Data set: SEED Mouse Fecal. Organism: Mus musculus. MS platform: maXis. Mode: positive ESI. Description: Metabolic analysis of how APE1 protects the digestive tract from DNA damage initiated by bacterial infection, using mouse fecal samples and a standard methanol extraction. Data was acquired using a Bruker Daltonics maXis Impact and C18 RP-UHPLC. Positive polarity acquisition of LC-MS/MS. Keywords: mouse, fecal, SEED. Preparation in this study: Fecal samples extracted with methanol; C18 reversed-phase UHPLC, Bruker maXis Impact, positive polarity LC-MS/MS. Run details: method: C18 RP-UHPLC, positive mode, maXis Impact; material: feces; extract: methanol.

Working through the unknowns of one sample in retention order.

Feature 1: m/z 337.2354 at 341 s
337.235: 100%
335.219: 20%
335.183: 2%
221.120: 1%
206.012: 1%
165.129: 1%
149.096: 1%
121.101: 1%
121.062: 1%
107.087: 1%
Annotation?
Ion formula probably C20H33O4+. A better scan would help confirm this.

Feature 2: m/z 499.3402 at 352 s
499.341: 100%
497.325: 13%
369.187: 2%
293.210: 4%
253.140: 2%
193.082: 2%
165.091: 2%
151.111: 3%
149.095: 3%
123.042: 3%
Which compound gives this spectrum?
Ion formula probably C24H52O8P+. The call may need more than this one scan.

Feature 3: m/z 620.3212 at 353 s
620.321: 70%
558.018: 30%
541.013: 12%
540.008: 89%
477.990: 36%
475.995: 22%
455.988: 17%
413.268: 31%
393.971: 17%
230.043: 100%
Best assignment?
Ion formula probably C34H47NNaO8+. Another ion of the same compound would help confirm this. Much of the strong signal is not assigned to this ion.

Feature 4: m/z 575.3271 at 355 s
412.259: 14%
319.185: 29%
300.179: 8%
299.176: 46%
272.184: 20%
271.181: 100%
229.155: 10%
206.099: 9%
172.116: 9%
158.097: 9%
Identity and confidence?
Low-mass fragments fit 158.097 C11H12N+.

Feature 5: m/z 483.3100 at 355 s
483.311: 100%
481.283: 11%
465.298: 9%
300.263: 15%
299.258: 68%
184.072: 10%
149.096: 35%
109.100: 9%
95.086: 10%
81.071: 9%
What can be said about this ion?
Losses from the precursor: H2O to 465.298. Low-mass fragments fit 95.086 C7H11+, 81.071 C6H9+. Formula candidates: C25H43N2O7+ (score 0.08, explains 91%).

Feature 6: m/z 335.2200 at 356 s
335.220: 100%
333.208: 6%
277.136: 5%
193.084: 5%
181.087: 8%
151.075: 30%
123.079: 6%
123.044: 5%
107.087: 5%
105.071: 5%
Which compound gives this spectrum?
Ion formula probably C20H31O4+. A better scan would help confirm this. Confidence 0.83.
Peaks: 105.071 C8H9+; 107.087 C8H11+; 123.044 C7H7O2+; 123.079 C8H11O+; 151.075 C9H11O2+ (loss of C11H20O2); 181.087 C10H13O3+ (loss of C10H18O); 193.084 C11H13O3+ (loss of C9H18O); 335.220 precursor

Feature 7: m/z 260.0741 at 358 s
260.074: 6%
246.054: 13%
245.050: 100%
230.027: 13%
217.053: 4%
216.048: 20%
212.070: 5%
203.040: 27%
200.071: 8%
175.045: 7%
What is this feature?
Likely formula C14H13NO2S ([M+H]+, ion C14H14NO2S+). Confidence 0.88.
Peaks: 200.071 C12H10NO2+ (loss of C2H4S); 212.070 C13H10NO2+ (loss of CH4S); 216.048 C12H10NOS+ (loss of C2H4O); 230.027 C12H8NO2S+ (loss of C2H6); 260.074 precursor

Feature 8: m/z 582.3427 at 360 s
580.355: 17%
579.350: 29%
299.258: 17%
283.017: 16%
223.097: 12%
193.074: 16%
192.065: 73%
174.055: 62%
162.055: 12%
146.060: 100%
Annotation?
No annotation.

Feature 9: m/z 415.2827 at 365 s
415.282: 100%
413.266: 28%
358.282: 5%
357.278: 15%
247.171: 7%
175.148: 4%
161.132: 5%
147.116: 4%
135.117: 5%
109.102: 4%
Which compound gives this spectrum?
Ion formula C24H40NaO4+; adduct and structure open. Likely class: Steroids and steroid derivatives. Confidence 1.00.
Peaks: 109.102 C8H13+; 135.117 C10H15+; 161.132 C12H17+; 175.148 C13H19+; 247.171 C16H23O2+ (loss of C8H17NaO2); 415.282 precursor

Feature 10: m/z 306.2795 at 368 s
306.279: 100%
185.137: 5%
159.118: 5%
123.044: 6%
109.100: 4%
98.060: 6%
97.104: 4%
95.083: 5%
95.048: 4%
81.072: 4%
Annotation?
Ion formula probably C20H36NO+. A better scan would help confirm this.

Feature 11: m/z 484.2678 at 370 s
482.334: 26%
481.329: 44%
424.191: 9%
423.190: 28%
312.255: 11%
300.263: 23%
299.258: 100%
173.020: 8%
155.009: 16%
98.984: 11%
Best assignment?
Likely the lipid LPS 15:0 (C21H42NO9P, [M+H]+). Confidence 0.71.
Peaks: 98.984 H4O4P+; 155.009 C3H8O5P+; 173.020 C3H10O6P+; 299.258 C18H35O3+ (loss of C3H8NO6P); 312.255 C18H34NO3+ (loss of C3H9O6P)

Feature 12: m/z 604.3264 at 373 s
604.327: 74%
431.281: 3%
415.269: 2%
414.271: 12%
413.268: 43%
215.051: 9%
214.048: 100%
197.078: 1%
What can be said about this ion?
Ion formula probably C34H47NNaO7+. Confidence 0.64.
Possible structures for C34H47NO7 [M+Na]+ (probability): 0.23 CC(CCC(=O)O)C1CCC2C3C(O)CC4CC(OC(=O)CC5C(=O)Nc6ccccc65)CCC4(C)C3CC(O)C12C (in silico); 0.77 something else

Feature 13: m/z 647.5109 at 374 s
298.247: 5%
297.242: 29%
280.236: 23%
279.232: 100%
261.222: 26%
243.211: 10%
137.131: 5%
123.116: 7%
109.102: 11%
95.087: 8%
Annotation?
Ion formula probably C36H71O9+. Confidence 0.57.
Peaks: 109.102 C8H13+; 123.116 C9H15+; 137.131 C10H17+; 243.211 C18H27+; 261.222 C18H29O+; 279.232 C18H31O2+; 297.242 C18H33O3+

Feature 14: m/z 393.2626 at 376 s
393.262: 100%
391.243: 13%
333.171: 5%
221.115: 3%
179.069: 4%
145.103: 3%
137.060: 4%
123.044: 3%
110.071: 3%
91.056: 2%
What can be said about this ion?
Ion formula probably C21H38NaO5+. A better scan would help confirm this.

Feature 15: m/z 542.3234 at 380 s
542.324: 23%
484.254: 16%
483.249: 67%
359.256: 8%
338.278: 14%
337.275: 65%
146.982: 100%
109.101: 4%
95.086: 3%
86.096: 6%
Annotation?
Likely formula C26H50NO7P ([M+Na]+, ion C26H50NNaO7P+). Confidence 0.99.
Peaks: 86.096 C5H12N+; 109.101 C8H13+; 146.982 C2H5NaO4P+; 337.275 C21H37O3+; 483.249 C23H41NaO7P+ (loss of C3H9N); 542.324 precursor

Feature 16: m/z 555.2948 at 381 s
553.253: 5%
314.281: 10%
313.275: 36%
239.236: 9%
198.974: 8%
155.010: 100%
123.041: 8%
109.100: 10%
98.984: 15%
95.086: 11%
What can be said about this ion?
A weak lead: LPI 16:0, C25H49O12P, [M+H-H2O]+. Confidence 0.70.
Peaks: 95.086 C7H11+; 98.984 H4O4P+; 109.100 C8H13+; 155.010 C3H8O5P+; 239.236 C16H31O+; 313.275 C19H37O3+

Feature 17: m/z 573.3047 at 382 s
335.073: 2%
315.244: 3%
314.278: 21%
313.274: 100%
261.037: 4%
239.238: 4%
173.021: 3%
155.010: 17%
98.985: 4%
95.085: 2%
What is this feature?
Likely the lipid LPI 16:0 (C25H49O12P, [M+H]+). Confidence 0.90.
Peaks: 98.985 H4O4P+; 155.010 C3H8O5P+; 313.274 C19H37O3+

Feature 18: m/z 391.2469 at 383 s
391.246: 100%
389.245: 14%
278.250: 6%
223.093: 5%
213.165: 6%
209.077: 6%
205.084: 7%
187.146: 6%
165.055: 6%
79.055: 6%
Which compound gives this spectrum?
Ion formula probably C23H35O5+. A better scan would help confirm this.

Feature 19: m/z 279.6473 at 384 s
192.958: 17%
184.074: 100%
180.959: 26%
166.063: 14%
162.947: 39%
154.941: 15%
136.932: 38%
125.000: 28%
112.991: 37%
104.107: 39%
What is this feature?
No annotation.

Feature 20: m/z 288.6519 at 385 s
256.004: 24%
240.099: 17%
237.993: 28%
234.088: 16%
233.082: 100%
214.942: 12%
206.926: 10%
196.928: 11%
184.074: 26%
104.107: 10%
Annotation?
Unassigned.

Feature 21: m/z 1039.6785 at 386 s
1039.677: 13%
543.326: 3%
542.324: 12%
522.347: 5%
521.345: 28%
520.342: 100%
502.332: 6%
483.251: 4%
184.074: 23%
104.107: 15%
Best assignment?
Ion formula probably C52H101N2O14P2+. Much of the strong signal is not assigned to this ion.

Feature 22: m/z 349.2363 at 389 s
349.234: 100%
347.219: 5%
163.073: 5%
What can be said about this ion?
Ion formula probably C21H33O4+. A better scan would help confirm this.

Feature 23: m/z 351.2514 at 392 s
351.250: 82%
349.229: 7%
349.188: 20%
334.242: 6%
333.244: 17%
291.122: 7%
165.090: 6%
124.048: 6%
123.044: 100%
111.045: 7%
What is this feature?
Likely formula C21H34O4 ([M+H]+, ion C21H35O4+). A better scan would help confirm this. Confidence 0.72.
Peaks: 111.045 C6H7O2+; 123.044 C7H7O2+; 165.090 C10H13O2+ (loss of C11H22O2); 333.244 C21H33O3+ (loss of H2O); 351.250 precursor

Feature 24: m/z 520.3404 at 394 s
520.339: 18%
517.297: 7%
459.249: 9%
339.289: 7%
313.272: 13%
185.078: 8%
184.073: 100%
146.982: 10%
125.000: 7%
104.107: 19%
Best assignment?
A weak lead: LPC 18:2, C26H50NO7P, [M+H]+. Confidence 0.53.
Peaks: 104.107 C5H14NO+; 125.000 C2H6O4P+; 184.073 C5H15NO4P+; 313.272 C19H37O3+; 339.289 C21H39O3+ (loss of C5H12NO4P); 520.339 precursor

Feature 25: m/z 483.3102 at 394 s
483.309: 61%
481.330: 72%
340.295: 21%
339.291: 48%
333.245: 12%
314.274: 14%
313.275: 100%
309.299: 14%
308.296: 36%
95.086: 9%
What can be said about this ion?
Likely formula C28H44O5 ([M+Na]+, ion C28H44NaO5+). Likely class: Prenol lipids. Another ion of the same compound would help confirm this. Confidence 0.71.
Peaks: 95.086 C7H11+; 313.275 C19H37O3+ (loss of C9H7NaO2); 333.245 C21H33O3+ (loss of C7H11NaO2); 339.291 C21H39O3+ (loss of C7H5NaO2); 483.309 precursor

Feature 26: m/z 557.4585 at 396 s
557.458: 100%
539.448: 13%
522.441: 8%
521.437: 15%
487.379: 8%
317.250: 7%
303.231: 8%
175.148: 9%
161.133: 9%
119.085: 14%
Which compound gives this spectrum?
Ion formula probably C36H61O4+. Confidence 0.89.
Peaks: 119.085 C9H11+; 161.133 C12H17+; 175.148 C13H19+; 303.231 C20H31O2+; 317.250 C21H33O2+; 487.379 C31H51O4+ (loss of C5H10); 521.437 C36H57O2+ (loss of 2 H2O); 539.448 C36H59O3+ (loss of H2O); 557.458 precursor

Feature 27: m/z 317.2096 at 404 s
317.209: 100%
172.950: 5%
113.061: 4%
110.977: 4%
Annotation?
Ion formula probably C18H30NaO3+. A better scan would help confirm this.

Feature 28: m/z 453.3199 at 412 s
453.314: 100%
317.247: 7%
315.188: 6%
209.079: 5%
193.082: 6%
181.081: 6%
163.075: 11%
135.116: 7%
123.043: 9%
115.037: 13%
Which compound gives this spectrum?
Ion formula probably C24H46NaO6+. A better scan would help confirm this. Confidence 0.79.
Possible structures for C24H46O6 [M+Na]+ (probability): 0.20 Sorbitan stearate, CCCCCCCCCCCCCCCCCC(=O)OCC(O)C1OCC(O)C1O; 0.80 something else
Peaks: 115.037 C3H8NaO3+; 135.116 C10H15+; 163.075 C10H11O2+; 193.082 C9H14NaO3+; 209.079 C9H14NaO4+; 453.314 precursor

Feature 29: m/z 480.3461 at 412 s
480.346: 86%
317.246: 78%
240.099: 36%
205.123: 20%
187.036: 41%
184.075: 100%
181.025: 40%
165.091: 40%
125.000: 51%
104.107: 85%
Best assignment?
Ion formula C24H51NO6P+; adduct and structure open. Confidence 1.00.
Peaks: 104.107 C5H14NO+; 125.000 C2H6O4P+; 165.091 C10H13O2+; 181.025 C5H10O5P+; 187.036 C4H12O6P+; 205.123 C13H17O2+; 240.099 C8H19NO5P+; 317.246 C21H33O2+ (loss of C3H18NO4P); 480.346 precursor

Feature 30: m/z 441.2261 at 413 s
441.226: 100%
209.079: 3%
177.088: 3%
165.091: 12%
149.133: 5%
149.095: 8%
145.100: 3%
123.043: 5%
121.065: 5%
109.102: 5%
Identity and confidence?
Ion formula probably C24H34NaO6+. A better scan would help confirm this. Confidence 0.85.
Peaks: 109.102 C8H13+; 121.065 C8H9O+; 149.133 C11H17+; 165.091 C10H13O2+; 177.088 C9H14NaO2+; 441.226 precursor

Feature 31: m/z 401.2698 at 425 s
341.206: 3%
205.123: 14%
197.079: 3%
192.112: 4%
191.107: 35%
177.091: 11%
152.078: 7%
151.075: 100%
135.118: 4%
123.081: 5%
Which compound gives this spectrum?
Tentatively 11'-carboxy-gamma-tocotrienol, CC(=CCCC1(C)CCc2cc(O)c(C)c(C)c2O1)CCC=C(C)CCC(=O)O (C25H36O4, [M+H]+). Likely class: Prenol lipids. Confidence 0.56.
Possible structures for C25H36O4 [M+H]+ (probability): 0.56 11'-carboxy-gamma-tocotrienol, CC(=CCCC1(C)CCc2cc(O)c(C)c(C)c2O1)CCC=C(C)CCC(=O)O; 0.44 something else
Peaks: 123.081 C8H11O+; 151.075 C9H11O2+; 177.091 C11H13O2+; 191.107 C12H15O2+; 205.123 C13H17O2+ (loss of C12H20O2)

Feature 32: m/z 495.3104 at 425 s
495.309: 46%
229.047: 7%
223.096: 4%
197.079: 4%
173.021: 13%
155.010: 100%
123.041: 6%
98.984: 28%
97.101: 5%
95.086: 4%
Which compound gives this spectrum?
Likely formula C24H47O8P ([M+H]+, ion C24H48O8P+). Likely class: Glycerophospholipids. Confidence 0.94.
Peaks: 97.101 C7H13+; 98.984 H4O4P+; 155.010 C3H8O5P+; 173.021 C3H10O6P+; 495.309 precursor

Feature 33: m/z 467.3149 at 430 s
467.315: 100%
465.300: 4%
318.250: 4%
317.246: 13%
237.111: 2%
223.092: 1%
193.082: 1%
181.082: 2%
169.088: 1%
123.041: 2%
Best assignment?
Likely formula C28H44O4 ([M+Na]+, ion C28H44NaO4+). Likely class: Prenol lipids. Another ion of the same compound would help confirm this. Confidence 0.77.
Peaks: 123.041 C5H8NaO2+; 181.082 C8H14NaO3+; 193.082 C9H14NaO3+; 223.092 C10H16NaO4+; 467.315 precursor

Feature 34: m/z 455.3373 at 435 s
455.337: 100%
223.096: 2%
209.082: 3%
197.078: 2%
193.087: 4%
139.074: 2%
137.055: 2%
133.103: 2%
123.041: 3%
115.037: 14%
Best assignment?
Ion formula probably C24H48NaO6+. A better scan would help confirm this. Confidence 0.76.
Peaks: 115.037 C3H8NaO3+; 123.041 C5H8NaO2+; 133.103 C10H13+; 197.078 C8H14NaO4+; 455.337 precursor
